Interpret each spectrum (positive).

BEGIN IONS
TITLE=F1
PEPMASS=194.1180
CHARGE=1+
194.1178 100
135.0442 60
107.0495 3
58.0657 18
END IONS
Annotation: Tentatively (4-carboxyphenyl)methyl-trimethylazanium, C[N+](C)(C)Cc1ccc(C(=O)O)cc1 (C11H16NO2, [M]+). RT = 2 s.
Annotated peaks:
58.0657: C3H8N+ (loss of C8H8O2)
107.0495: C7H7O+ (loss of C4H9NO)
135.0442: C8H7O2+ (loss of C3H9N)
194.1178: precursor
Chance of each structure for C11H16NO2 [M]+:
0.58 (4-carboxyphenyl)methyl-trimethylazanium, C[N+](C)(C)Cc1ccc(C(=O)O)cc1
0.06 (3-carboxyphenyl)methyl-trimethylazanium, C[N+](C)(C)Cc1cccc(C(=O)O)c1
0.36 something else

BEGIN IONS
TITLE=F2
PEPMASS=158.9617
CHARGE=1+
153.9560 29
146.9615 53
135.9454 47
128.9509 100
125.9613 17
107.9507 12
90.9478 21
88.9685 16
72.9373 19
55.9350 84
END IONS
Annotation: Likely inorganic or metal-containing ion. RT = 3 s

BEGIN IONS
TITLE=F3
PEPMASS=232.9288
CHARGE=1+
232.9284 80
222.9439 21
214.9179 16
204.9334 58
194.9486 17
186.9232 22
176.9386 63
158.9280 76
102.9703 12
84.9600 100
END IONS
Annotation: Likely inorganic or metal-containing ion. RT = 13 s

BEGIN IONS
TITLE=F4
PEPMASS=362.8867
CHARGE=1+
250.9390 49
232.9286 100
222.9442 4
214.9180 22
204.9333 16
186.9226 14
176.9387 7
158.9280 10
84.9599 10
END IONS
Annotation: Likely inorganic or metal-containing ion. RT = 13 s

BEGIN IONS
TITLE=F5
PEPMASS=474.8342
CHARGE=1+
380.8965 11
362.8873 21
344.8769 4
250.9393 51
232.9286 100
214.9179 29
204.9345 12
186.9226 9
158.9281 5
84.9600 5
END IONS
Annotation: Likely inorganic or metal-containing ion. RT = 14 s

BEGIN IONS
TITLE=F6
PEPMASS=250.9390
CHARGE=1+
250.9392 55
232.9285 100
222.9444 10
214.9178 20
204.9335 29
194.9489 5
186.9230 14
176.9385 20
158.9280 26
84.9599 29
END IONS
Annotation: Likely inorganic or metal-containing ion. RT = 14 s

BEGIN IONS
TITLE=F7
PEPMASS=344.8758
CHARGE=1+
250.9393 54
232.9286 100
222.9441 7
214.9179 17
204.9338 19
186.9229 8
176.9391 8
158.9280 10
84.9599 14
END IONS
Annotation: Likely inorganic or metal-containing ion. RT = 14 s

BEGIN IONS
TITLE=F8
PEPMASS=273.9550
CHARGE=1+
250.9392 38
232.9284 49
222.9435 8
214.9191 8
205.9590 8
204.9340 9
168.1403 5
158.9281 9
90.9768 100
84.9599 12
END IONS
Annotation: Likely inorganic or metal-containing ion. RT = 14 s

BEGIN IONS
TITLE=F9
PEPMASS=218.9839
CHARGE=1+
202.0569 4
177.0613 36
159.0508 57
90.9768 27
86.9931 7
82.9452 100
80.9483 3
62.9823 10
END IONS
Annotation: Likely inorganic or metal-containing ion. A better scan would help confirm this. RT = 14 s

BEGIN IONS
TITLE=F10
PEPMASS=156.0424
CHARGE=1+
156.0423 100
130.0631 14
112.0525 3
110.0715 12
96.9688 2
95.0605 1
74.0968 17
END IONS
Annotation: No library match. No confident formula. Mass differences fit CO2 to 112.0525, C3H9N to 96.9688. RT = 15 s

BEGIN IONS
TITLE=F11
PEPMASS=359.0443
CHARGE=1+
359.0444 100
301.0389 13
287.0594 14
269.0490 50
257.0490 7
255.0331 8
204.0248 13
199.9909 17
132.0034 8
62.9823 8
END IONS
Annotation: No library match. Tentative formulas, best first: C15H11N4O5S+ (95% of fragment height). RT = 16 s

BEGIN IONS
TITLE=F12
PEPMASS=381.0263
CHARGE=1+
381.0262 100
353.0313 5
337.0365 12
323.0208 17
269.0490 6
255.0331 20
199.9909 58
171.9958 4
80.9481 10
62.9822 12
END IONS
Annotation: Tentative composition C14H10ClF4N2O4+. RT = 17 s.
Annotated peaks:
255.0331: C11H9ClFN2O2+ (loss of C3HF3O2)
269.0490: C12H9F2NO4+•
323.0208: C12H8ClF4N2O2+ (loss of C2H2O2)
337.0365: C13H10ClF4N2O2+ (loss of CO2)
353.0313: C13H10ClF4N2O3+ (loss of CO)
381.0262: precursor
Chance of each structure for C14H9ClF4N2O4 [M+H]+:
0.23 flufenpyr, Cc1c(C(F)(F)F)cnn(-c2cc(OCC(=O)O)c(Cl)cc2F)c1=O
0.77 something else

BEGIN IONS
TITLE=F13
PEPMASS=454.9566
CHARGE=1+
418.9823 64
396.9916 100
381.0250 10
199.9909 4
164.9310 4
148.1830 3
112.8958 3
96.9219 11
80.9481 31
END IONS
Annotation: Likely inorganic or metal-containing ion. RT = 19 s

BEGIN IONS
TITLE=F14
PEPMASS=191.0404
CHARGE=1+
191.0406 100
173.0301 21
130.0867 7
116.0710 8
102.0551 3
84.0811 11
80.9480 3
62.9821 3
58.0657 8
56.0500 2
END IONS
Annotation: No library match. No confident formula. Mass differences fit H2O to 173.0301. RT = 19 s

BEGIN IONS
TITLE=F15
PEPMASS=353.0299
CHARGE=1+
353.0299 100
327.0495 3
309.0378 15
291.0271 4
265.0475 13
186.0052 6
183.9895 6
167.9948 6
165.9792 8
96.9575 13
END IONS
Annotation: Reads as calcium adduct ion (CaC13H12N3O5Na+). RT = 21 s

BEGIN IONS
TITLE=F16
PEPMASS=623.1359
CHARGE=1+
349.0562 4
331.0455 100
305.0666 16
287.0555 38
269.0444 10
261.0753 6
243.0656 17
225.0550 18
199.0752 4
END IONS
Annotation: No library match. Tentative formulas, best first: C38H23O9+ (95% of fragment height). The first would be C38H22O9 as [M+H]+. Under C38H23O9+: main product ions: 331.0455 C16H11O8+, 287.0555 C15H11O6+, 269.0444 C15H9O5+, 243.0656 C14H11O4+, 225.0550 C14H9O3+. RT = 21 s

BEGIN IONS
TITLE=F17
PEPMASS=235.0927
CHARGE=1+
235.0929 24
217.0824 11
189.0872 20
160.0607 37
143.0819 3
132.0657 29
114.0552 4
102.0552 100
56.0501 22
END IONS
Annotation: Likely Ethylenediaminetriacetic acid, O=C(O)CNCCN(CC(=O)O)CC(=O)O (C8H14N2O6, [M+H]+). RT = 23 s.
Annotated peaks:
56.0501: C3H6N+ (loss of C5H9NO6)
102.0552: C4H8NO2+ from *CCNCC(=O)O
132.0657: C5H10NO3+ (loss of C3H5NO3)
160.0607: C6H10NO4+ from *CCN(CC(=O)O)CC(=O)O
189.0872: C7H13N2O4+ (loss of CH2O2)
217.0824: C8H13N2O5+ (loss of H2O)
235.0929: precursor
Chance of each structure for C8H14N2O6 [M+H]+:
0.71 Ethylenediaminetriacetic acid, O=C(O)CNCCN(CC(=O)O)CC(=O)O
0.29 something else

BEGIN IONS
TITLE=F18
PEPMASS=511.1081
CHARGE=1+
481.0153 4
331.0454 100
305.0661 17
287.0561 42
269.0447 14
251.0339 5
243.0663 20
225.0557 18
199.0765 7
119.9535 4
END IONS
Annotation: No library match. Tentative formulas, best first: C22H23O14+ (84% of fragment height). The first would be C22H22O14 as [M+H]+. Under C22H23O14+: fragments: 331.0454 C16H11O8+, 305.0661 C15H13O7+, 287.0561 C15H11O6+, 269.0447 C15H9O5+, 243.0663 C14H11O4+, 225.0557 C14H9O3+, 199.0765 C13H11O2+. Mass differences fit C6H12O6 to 331.0454. RT = 23 s

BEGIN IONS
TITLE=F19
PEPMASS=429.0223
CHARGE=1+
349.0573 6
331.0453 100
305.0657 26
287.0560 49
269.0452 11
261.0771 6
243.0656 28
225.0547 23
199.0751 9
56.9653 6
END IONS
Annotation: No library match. Tentative formulas, best first: C18H14KO10+ (85% of fragment height). Mass differences fit H3PO4 to 331.0453. RT = 24 s

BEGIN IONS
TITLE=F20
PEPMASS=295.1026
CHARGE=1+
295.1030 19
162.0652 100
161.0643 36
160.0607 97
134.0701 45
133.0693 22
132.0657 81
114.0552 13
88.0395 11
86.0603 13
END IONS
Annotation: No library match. No confident formula. By mass alone: 132.0657 C5H10NO3+, 114.0552 C5H8NO2+, 88.0395 C3H6NO2+, 86.0603 C4H8NO+. RT = 27 s

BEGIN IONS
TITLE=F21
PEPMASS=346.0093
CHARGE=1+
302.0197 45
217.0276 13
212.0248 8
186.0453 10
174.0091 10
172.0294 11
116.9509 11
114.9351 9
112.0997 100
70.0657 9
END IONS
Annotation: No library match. No confident formula. Mass differences fit CO2 to 302.0197. By mass alone: 70.0657 C4H8N+. RT = 27 s

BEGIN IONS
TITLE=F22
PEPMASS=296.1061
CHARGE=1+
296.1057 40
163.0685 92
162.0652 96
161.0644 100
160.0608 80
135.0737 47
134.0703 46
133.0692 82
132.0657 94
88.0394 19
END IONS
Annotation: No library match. No confident formula. By mass alone: 132.0657 C5H10NO3+, 88.0394 C3H6NO2+. RT = 29 s

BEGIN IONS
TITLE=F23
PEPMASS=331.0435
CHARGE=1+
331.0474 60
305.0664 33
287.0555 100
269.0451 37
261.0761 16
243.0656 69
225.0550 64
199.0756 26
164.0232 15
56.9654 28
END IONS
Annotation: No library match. Tentative formulas, best first: C10H12N4O7P+ (72% of fragment height). RT = 31 s

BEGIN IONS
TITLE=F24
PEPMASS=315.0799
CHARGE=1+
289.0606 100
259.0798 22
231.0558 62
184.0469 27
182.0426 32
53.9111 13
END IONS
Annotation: Ion formula C10H16N2NaO8+; adduct and structure open. A better scan would help confirm this. Some main peaks are unassigned, so the spectrum may be mixed. RT = 36 s

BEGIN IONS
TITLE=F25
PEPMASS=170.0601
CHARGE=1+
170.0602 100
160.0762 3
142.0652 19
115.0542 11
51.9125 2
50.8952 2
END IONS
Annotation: Ion formula C11H8NO+; adduct and structure open. RT = 46 s.
Annotated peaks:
115.0542: C9H7+ (loss of C2HNO)
142.0652: C10H8N+ (loss of CO)
170.0602: precursor
Chance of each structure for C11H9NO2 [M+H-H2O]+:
0.29 Indoleacrylic acid, O=C(O)C=Cc1c[nH]c2ccccc12
0.71 something else

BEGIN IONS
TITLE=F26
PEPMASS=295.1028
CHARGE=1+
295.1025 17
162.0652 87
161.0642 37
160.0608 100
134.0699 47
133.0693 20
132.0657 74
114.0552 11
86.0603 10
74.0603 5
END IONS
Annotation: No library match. No confident formula. By mass alone: 132.0657 C5H10NO3+, 114.0552 C5H8NO2+, 86.0603 C4H8NO+, 74.0603 C3H8NO+. RT = 54 s

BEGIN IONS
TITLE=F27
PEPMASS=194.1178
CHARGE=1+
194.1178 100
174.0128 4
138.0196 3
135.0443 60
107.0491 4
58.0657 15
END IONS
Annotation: Tentatively (4-carboxyphenyl)methyl-trimethylazanium, C[N+](C)(C)Cc1ccc(C(=O)O)cc1 (C11H16NO2, [M]+). RT = 58 s.
Annotated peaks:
58.0657: C3H8N+ (loss of C8H8O2)
107.0491: C7H7O+ (loss of C4H9NO)
135.0443: C8H7O2+ (loss of C3H9N)
194.1178: precursor
Chance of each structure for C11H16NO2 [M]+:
0.57 (4-carboxyphenyl)methyl-trimethylazanium, C[N+](C)(C)Cc1ccc(C(=O)O)cc1
0.06 (3-carboxyphenyl)methyl-trimethylazanium, C[N+](C)(C)Cc1cccc(C(=O)O)c1
0.37 something else

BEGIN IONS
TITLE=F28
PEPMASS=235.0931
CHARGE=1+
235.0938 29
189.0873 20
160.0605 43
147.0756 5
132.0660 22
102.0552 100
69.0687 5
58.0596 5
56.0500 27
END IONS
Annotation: Likely Ethylenediaminetriacetic acid, O=C(O)CNCCN(CC(=O)O)CC(=O)O (C8H14N2O6, [M+H]+). RT = 84 s.
Annotated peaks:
56.0500: C3H6N+ (loss of C5H9NO6)
102.0552: C4H8NO2+ from *CCNCC(=O)O
132.0660: C5H10NO3+ (loss of C3H5NO3)
160.0605: C6H10NO4+ from *CCN(CC(=O)O)CC(=O)O
189.0873: C7H13N2O4+ (loss of CH2O2)
235.0938: precursor
Chance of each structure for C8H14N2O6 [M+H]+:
0.70 Ethylenediaminetriacetic acid, O=C(O)CNCCN(CC(=O)O)CC(=O)O
0.30 something else

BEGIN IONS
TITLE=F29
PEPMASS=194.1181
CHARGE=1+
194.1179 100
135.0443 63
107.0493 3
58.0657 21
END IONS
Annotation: Tentatively (4-carboxyphenyl)methyl-trimethylazanium, C[N+](C)(C)Cc1ccc(C(=O)O)cc1 (C11H16NO2, [M]+). RT = 103 s.
Annotated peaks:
58.0657: C3H8N+ (loss of C8H8O2)
107.0493: C7H7O+ (loss of C4H9NO)
135.0443: C8H7O2+ (loss of C3H9N)
194.1179: precursor
Chance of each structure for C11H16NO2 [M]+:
0.58 (4-carboxyphenyl)methyl-trimethylazanium, C[N+](C)(C)Cc1ccc(C(=O)O)cc1
0.06 (3-carboxyphenyl)methyl-trimethylazanium, C[N+](C)(C)Cc1cccc(C(=O)O)c1
0.36 something else

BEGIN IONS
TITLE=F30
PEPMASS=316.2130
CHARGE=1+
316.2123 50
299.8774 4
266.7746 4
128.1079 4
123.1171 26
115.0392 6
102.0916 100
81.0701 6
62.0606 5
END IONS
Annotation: C16H30NO5+; most likely C16H29NO5 as [M+H]+. No structure assigned. RT = 107 s.
Annotated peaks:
62.0606: C2H8NO+
81.0701: C6H9+
102.0916: C5H12NO+
115.0392: C5H7O3+
123.1171: C9H15+ (loss of C7H15NO5)
128.1079: C7H14NO+ (loss of C9H16O4)
316.2123: precursor
Chance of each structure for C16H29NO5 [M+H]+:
0.11 COC(=O)CCC(=O)OCCN1C(C)(C)CC(O)CC1(C)C
0.03 CC1(C)CC(OC(=O)CCCC(=O)O)CC(C)(C)N1CCO (in silico)
0.03 COC(=O)CCC(=O)OC1CC(C)(C)N(CCO)C(C)(C)C1 (in silico)
0.83 something else

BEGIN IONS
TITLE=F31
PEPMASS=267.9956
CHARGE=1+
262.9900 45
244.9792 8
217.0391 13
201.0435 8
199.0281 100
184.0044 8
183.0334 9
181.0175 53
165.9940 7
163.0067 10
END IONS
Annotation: Likely metal adduct ion. RT = 112 s

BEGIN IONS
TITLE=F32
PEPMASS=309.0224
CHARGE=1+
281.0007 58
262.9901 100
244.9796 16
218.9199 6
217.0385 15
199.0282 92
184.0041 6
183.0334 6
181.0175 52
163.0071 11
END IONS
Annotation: Reads as calcium adduct ion (CaC11H13N2O4S+). RT = 113 s

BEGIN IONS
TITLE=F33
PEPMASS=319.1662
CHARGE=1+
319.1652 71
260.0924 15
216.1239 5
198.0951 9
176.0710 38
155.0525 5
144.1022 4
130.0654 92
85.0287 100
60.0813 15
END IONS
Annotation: Tentatively C[N+](C)(C)CC(CC(=O)[O-])OC(=O)Cc1c[nH]c2ccccc12 (C17H22N2O4, [M+H]+). RT = 114 s.
Annotated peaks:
60.0813: C3H10N+
85.0287: C4H5O2+
130.0654: C9H8N+ (loss of C8H15NO4)
144.1022: C7H14NO2+ (loss of C10H9NO2)
176.0710: C10H10NO2+ (loss of C7H13NO2)
216.1239: C10H18NO4+ (loss of C7H5N)
260.0924: C14H14NO4+ (loss of C3H9N)
319.1652: precursor
Chance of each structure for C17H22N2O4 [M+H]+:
0.61 C[N+](C)(C)CC(CC(=O)[O-])OC(=O)Cc1c[nH]c2ccccc12
0.39 something else

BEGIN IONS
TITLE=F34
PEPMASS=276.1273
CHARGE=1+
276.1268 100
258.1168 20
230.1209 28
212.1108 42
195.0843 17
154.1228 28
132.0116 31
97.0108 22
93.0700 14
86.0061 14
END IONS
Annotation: Tentatively 2-(7-carboxyheptyl)-1,3-thiazolidine-4-carboxylic acid, O=C(O)CCCCCCCC1NC(C(=O)O)CS1 (C12H21NO4S, [M+H]+). RT = 116 s.
Annotated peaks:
86.0061: C3H4NS+ (loss of C9H18O4)
93.0700: C7H9+ (loss of C5H13NO4S)
97.0108: C5H5S+ (loss of C7H17NO4)
132.0116: C4H6NO2S+ (loss of C8H16O2)
154.1228: C9H16NO+ (loss of C3H6O3S)
195.0843: C11H15OS+ (loss of CH7NO3)
212.1108: C11H18NOS+ (loss of CH2O2 + H2O)
230.1209: C11H20NO2S+ (loss of CH2O2)
258.1168: C12H20NO3S+ (loss of H2O)
276.1268: precursor
Chance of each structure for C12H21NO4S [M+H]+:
0.68 2-(7-carboxyheptyl)-1,3-thiazolidine-4-carboxylic acid, O=C(O)CCCCCCCC1NC(C(=O)O)CS1
0.32 something else

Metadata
Sample origin: Homo sapiens
Instrument: Q Exactive
Study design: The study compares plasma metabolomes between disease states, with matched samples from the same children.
Sample: clinical group: convalescent (healthy); extract: methanol-water 4:1; method: C18 reverse phase, positive mode, Q Exactive; material: blood plasma
Data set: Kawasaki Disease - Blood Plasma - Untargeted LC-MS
